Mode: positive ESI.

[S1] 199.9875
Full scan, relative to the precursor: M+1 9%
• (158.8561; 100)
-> Likely inorganic or metal-containing ion. This scan alone may not settle the call. Confidence 0.78. Retention time: 437 s. Collision energy 35.

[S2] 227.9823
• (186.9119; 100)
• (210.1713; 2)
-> Likely inorganic or metal-containing ion. This scan alone may not settle the call. Confidence 0.78. Retention time: 437 s. Collision energy 35.

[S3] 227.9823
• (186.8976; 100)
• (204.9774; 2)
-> Likely inorganic or metal-containing ion. Confidence 0.65. Retention time: 439 s. Collision energy 35.

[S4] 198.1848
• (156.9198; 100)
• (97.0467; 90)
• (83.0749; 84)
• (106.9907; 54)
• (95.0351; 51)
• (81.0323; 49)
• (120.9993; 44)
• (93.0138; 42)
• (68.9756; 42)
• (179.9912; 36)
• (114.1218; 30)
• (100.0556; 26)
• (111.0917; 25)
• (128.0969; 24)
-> No confident match or formula. The spectrum may be mixed. Retention time: 440 s. Collision energy 35.

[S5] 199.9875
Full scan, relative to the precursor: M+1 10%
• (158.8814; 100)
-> Likely inorganic or metal-containing ion. This scan alone may not settle the call. Confidence 0.78. Retention time: 441 s. Collision energy 35.

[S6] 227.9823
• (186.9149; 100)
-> Likely inorganic or metal-containing ion. This scan alone may not settle the call. Confidence 0.78. Retention time: 442 s. Collision energy 35.

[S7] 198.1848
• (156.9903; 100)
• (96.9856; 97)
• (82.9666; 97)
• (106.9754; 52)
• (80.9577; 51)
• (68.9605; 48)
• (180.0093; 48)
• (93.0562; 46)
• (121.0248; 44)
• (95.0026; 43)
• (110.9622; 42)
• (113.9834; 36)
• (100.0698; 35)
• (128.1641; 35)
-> Ion formula probably C12H24NO+. This scan alone may not settle the call. Much of the strong signal is not assigned to this ion. The spectrum may be mixed. Retention time: 442 s. Collision energy 35.

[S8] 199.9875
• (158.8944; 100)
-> Likely inorganic or metal-containing ion. This scan alone may not settle the call. Confidence 0.78. Retention time: 443 s. Collision energy 35.

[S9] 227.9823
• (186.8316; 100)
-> Likely inorganic or metal-containing ion. This scan alone may not settle the call. Confidence 0.78. Retention time: 444 s. Collision energy 35.

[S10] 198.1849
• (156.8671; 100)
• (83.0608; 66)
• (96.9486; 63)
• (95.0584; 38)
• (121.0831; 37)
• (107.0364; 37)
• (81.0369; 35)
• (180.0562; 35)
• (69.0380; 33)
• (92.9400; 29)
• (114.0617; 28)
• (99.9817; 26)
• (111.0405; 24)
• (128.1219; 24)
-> Ion formula probably C12H24NO+. Much of the strong signal is not assigned to this ion. Retention time: 444 s. Collision energy 35.

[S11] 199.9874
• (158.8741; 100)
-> Likely inorganic or metal-containing ion. This scan alone may not settle the call. Confidence 0.78. Retention time: 446 s. Collision energy 35.

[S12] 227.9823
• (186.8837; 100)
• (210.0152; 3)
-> Likely inorganic or metal-containing ion. This scan alone may not settle the call. Confidence 0.78. The spectrum may be mixed. Retention time: 446 s. Collision energy 35.

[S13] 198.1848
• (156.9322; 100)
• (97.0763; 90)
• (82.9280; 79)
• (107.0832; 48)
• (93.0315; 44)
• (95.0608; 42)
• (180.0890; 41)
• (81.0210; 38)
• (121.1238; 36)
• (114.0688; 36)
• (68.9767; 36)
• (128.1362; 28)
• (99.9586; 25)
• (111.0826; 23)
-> Ion formula probably C12H24NO+. Much of the strong signal is not assigned to this ion. The spectrum may be mixed. Retention time: 446 s. Collision energy 35.

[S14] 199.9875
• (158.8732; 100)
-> Likely inorganic or metal-containing ion. This scan alone may not settle the call. Confidence 0.78. Retention time: 448 s. Collision energy 35.

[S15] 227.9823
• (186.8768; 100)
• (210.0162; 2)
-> Likely inorganic or metal-containing ion. Confidence 0.65. Retention time: 448 s. Collision energy 35.

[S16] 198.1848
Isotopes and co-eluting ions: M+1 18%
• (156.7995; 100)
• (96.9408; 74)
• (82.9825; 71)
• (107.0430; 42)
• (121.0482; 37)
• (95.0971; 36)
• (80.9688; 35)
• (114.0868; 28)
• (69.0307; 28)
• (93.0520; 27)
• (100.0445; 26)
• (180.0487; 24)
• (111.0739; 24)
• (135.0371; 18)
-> Ion formula probably C12H24NO+. This scan alone may not settle the call. Much of the strong signal is not assigned to this ion. Retention time: 449 s. Collision energy 35.

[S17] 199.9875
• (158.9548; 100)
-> Likely inorganic or metal-containing ion. This scan alone may not settle the call. Confidence 0.78. Retention time: 450 s. Collision energy 35.

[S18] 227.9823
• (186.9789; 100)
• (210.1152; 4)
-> Likely inorganic or metal-containing ion. This scan alone may not settle the call. Confidence 0.78. Retention time: 450 s. Collision energy 35.

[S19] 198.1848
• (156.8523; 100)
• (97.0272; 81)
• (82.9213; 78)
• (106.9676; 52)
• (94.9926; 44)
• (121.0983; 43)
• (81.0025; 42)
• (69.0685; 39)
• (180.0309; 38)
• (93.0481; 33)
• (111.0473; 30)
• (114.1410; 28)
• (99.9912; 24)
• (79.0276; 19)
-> Ion formula probably C12H24NO+. This scan alone may not settle the call. Much of the strong signal is not assigned to this ion. Retention time: 451 s. Collision energy 35.

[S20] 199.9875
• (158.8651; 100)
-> Likely inorganic or metal-containing ion. This scan alone may not settle the call. Confidence 0.78. Retention time: 452 s. Collision energy 35.

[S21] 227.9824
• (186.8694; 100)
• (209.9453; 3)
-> Likely inorganic or metal-containing ion. Confidence 0.65. Retention time: 453 s. Collision energy 35.

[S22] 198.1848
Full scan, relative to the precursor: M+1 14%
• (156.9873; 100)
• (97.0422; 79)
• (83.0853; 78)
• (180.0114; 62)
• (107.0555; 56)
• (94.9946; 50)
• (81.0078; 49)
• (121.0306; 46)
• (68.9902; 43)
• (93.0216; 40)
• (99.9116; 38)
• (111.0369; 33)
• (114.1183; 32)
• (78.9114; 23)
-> Ion formula probably C12H24NO+. Much of the strong signal is not assigned to this ion. Retention time: 453 s. Collision energy 35.

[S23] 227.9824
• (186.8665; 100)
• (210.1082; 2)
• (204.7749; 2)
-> Likely inorganic or metal-containing ion. Confidence 0.65. Retention time: 455 s. Collision energy 35.

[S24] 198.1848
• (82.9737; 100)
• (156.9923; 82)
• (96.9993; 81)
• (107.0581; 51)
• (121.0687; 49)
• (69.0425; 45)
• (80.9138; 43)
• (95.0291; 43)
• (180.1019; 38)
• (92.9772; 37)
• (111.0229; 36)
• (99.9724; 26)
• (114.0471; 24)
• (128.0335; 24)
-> Ion formula probably C12H24NO+. This scan alone may not settle the call. Much of the strong signal is not assigned to this ion. Retention time: 455 s. Collision energy 35.

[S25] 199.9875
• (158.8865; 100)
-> Likely inorganic or metal-containing ion. This scan alone may not settle the call. Confidence 0.78. Retention time: 457 s. Collision energy 35.

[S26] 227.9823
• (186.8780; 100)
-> Likely inorganic or metal-containing ion. This scan alone may not settle the call. Confidence 0.78. Retention time: 457 s. Collision energy 35.

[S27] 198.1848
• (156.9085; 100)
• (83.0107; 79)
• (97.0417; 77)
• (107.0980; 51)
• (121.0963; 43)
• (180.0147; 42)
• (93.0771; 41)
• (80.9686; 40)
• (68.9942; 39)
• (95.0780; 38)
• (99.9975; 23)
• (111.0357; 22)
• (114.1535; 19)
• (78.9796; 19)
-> Ion formula probably C12H24NO+. This scan alone may not settle the call. Much of the strong signal is not assigned to this ion. Retention time: 458 s. Collision energy 35.

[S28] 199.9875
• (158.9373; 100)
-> Likely inorganic or metal-containing ion. Confidence 0.65. Retention time: 459 s. Collision energy 35.

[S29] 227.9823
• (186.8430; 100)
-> Likely inorganic or metal-containing ion. This scan alone may not settle the call. Confidence 0.78. Retention time: 459 s. Collision energy 35.

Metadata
Listed for the study as a whole: Petroselinum crispum, blank sample
Acquired on: LTQ-FT (Thermo Fisher Scientific)
Sample metadata: tissue: shoot; organism: Petroselinum crispum; treatment: cultivation shelf grown, 34S labeled; cultivar: Paramount
Project: LC-MS analysis of parsley
